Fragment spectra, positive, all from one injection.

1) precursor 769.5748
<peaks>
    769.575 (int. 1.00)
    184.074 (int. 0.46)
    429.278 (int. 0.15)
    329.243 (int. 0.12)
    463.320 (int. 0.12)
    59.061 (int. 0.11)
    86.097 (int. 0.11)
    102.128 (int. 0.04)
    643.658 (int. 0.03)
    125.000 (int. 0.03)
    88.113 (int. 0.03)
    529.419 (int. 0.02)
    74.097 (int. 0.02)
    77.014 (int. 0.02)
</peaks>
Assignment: Low-mass fragments fit 102.128 C6H16N+, 88.113 C5H14N+, 86.097 C5H12N+, 59.061 C2H7N2+. Elutes at 3.5 min.

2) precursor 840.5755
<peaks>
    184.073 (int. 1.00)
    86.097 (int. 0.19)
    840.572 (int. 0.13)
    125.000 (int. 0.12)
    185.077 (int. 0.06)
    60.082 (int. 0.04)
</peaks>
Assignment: Ion formula probably C44H84NNaO10P+. This ion alone may not settle the call. Confidence 0.83. Elutes at 3.5 min.
Peaks:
- m/z 86.097 C5H12N+
- m/z 840.572 C44H84NNaO10P+ precursor

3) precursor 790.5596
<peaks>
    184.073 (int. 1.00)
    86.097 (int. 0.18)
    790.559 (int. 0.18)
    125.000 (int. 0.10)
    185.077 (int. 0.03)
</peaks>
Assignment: A weak lead: PC 34:2;O2, C42H80NO10P, [M+H]+. Confidence 0.63. Elutes at 3.5 min.
Peaks:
- m/z 86.097 C5H12N+
- m/z 125.000 C2H6O4P+
- m/z 790.559 C42H81NO10P+ precursor

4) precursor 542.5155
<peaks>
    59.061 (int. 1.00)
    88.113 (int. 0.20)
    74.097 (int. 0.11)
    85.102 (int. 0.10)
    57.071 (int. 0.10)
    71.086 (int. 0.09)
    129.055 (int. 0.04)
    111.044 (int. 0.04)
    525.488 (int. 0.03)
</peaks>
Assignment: Low-mass fragments fit 88.113 C5H14N+, 85.102 C6H13+, 74.097 C4H12N+, 71.086 C5H11+, 59.061 C2H7N2+, 57.071 C4H9+. Elutes at 3.4 min.

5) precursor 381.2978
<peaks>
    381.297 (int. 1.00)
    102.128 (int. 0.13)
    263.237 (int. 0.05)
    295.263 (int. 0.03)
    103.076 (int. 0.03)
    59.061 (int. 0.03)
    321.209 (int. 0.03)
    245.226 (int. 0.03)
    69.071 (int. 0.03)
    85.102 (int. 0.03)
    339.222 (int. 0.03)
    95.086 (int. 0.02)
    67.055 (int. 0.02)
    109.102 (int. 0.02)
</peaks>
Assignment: Composition C21H42NaO4+; not identified further. Class: Glycerolipids. This ion alone may not settle the call. Confidence 0.90. Elutes at 3.5 min.
Peaks:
- m/z 67.055 C5H7+
- m/z 69.071 C5H9+
- m/z 85.102 C6H13+
- m/z 95.086 C7H11+
- m/z 103.076 C5H11O2+
- m/z 109.102 C8H13+
- m/z 381.297 C21H42NaO4+ precursor

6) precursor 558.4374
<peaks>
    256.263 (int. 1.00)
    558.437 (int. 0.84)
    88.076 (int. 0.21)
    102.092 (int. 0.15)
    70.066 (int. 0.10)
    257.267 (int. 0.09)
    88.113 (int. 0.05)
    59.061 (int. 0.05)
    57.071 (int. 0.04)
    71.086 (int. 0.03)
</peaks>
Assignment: Ion formula probably C31H60NO7+. A better scan would help confirm this. Confidence 0.81. Elutes at 3.5 min.
Peaks:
- m/z 57.071 C4H9+
- m/z 256.263 C16H34NO+
- m/z 558.437 C31H60NO7+ precursor

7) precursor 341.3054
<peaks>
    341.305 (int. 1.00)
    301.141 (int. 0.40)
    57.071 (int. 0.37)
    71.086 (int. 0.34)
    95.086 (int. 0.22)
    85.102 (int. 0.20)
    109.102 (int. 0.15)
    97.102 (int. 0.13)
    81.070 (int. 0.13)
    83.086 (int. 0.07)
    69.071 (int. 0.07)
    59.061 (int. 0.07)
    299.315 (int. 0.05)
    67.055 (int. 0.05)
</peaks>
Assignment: Composition C21H41O3+; not identified further. Class: Glycerolipids. A better scan would help confirm this. Confidence 0.91. Elutes at 3.5 min.
Peaks:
- m/z 57.071 C4H9+
- m/z 67.055 C5H7+
- m/z 69.071 C5H9+
- m/z 71.086 C5H11+
- m/z 81.070 C6H9+
- m/z 83.086 C6H11+
- m/z 85.102 C6H13+
- m/z 95.086 C7H11+
- m/z 97.102 C7H13+
- m/z 109.102 C8H13+
- m/z 341.305 C21H41O3+ precursor

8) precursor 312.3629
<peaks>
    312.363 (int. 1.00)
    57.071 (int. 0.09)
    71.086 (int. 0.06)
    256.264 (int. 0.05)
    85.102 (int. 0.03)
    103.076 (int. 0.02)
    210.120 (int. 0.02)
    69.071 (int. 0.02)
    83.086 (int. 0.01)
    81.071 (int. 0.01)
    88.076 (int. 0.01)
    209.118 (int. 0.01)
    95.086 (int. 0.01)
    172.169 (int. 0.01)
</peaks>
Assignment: Ion formula probably C21H46N+. Confidence 0.73. Elutes at 3.4 min.
Peaks:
- m/z 57.071 C4H9+
- m/z 69.071 C5H9+
- m/z 71.086 C5H11+
- m/z 83.086 C6H11+
- m/z 85.102 C6H13+
- m/z 312.363 C21H46N+ precursor

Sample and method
Source: Homo sapiens
Study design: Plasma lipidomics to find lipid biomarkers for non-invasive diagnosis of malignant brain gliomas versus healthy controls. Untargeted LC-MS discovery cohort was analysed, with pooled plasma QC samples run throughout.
Material: plasma
Extract: chloroform/methanol (2:1)
Dataset: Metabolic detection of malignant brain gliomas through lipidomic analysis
